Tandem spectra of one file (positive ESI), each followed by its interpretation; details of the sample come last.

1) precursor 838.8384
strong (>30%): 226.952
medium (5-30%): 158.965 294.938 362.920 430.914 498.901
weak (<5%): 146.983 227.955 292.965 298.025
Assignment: Probably not a sample metabolite as such: salt cluster ion, C12H8O20F6Na11+. Estimated probability 0.89. Eluted at 11.8 min.

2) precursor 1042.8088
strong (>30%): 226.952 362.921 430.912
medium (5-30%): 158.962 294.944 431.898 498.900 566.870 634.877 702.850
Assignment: Probably not a sample metabolite as such: salt cluster ion, C15H11O26F6Na14+. Estimated probability 0.94. Eluted at 11.9 min.

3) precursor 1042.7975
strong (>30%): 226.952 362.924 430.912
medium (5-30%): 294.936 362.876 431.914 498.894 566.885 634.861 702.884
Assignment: Probably not a sample metabolite as such: salt cluster ion, C12H19O31P2Na14+. Estimated probability 0.92. Eluted at 11.4 min.

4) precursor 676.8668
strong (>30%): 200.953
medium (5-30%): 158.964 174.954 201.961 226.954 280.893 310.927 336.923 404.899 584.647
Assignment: Reads as inorganic or metal-containing ion. Estimated probability 0.80. Eluted at 12.3 min.

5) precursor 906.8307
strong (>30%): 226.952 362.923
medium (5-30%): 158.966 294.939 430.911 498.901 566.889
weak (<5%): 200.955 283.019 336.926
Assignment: Probably not a sample metabolite as such: salt cluster ion, C13H13O26Na14+. A better scan would help confirm this. Estimated probability 0.83. Eluted at 12.2 min.

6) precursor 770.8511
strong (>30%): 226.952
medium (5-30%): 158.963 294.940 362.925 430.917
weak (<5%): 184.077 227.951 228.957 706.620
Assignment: Probably not a sample metabolite as such: salt cluster ion, C11H7O18F6Na10+. Estimated probability 0.90. Eluted at 11.6 min.

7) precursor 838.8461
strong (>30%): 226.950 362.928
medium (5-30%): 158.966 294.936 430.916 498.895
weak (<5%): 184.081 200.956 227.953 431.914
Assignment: Probably not a sample metabolite as such: salt cluster ion, C12H8O20F6Na11+. Estimated probability 0.89. Eluted at 11.3 min.

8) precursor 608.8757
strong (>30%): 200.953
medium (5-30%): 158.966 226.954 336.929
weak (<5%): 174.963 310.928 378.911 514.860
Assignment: Reads as inorganic or metal-containing ion. Estimated probability 0.80. Eluted at 12.3 min.

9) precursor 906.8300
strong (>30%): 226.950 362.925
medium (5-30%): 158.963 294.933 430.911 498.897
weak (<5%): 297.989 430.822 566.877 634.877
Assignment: Probably not a sample metabolite as such: salt cluster ion, C13H13O26Na14+. A better scan would help confirm this. Estimated probability 0.77. Eluted at 11.6 min.

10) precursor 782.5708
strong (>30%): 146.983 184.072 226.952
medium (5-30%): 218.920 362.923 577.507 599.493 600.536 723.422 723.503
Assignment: Tentatively the lipid PC 36:4 (C44H80NO8P, [M+H]+). Estimated probability 0.58. Eluted at 11.3 min.
Assigned peaks: 146.983 C4H4O4P+ | 184.072 C5H15NO4P+ | 600.536 C39H70NO3+

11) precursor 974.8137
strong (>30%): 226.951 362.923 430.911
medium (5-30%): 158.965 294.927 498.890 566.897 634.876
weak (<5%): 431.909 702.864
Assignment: Probably not a sample metabolite as such: salt cluster ion, C14H14O28Na15+. Estimated probability 0.65. Eluted at 11.8 min.

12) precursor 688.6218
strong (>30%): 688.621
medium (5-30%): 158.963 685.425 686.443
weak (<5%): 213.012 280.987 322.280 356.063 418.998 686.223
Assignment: Tentative composition C42H83NNaO4+. This ion alone may not settle the call. Eluted at 12.0 min.

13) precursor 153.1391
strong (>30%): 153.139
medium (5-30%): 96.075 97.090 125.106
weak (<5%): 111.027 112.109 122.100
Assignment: Tentative composition C9H17N2+. Eluted at 11.7 min.

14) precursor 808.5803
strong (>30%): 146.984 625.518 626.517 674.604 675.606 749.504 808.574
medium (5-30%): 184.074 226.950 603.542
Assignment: Tentatively the lipid PC 36:2 (C44H84NO8P, [M+Na]+). Estimated probability 0.64. Eluted at 11.7 min.
Assigned peaks: 146.984 C4H4O4P+ | 749.504 C41H75NaO8P+ | 808.574 C44H84NNaO8P+ precursor

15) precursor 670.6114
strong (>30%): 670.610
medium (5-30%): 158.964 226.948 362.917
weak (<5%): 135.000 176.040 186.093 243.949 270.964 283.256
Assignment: Reads as inorganic or metal-containing ion. A better scan would help confirm this. Estimated probability 0.78. Eluted at 11.5 min.

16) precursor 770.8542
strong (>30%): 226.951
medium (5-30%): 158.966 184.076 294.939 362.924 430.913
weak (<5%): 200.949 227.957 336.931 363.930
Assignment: Probably not a sample metabolite as such: salt cluster ion, C11H7O18F6Na10+. A better scan would help confirm this. Estimated probability 0.87. Eluted at 12.2 min.

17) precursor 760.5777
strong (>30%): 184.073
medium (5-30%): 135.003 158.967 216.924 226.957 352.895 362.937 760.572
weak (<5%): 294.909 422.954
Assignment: Likely formula C42H82NO8P ([M+H]+, ion C42H83NO8P+). A better scan would help confirm this. Estimated probability 0.73. Eluted at 11.8 min.
Assigned peaks: 184.073 C5H15NO4P+

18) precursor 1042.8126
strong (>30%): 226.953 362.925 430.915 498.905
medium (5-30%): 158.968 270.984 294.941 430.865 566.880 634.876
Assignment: Probably not a sample metabolite as such: salt cluster ion, C15H11O26F6Na14+. Estimated probability 0.94. Eluted at 11.3 min.

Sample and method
Source given for the study: animalia
Mass spectrometer: maXis
Preparation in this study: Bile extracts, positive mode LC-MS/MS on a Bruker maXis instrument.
Material: bile
Method: positive mode LC-MS/MS, maXis
Title: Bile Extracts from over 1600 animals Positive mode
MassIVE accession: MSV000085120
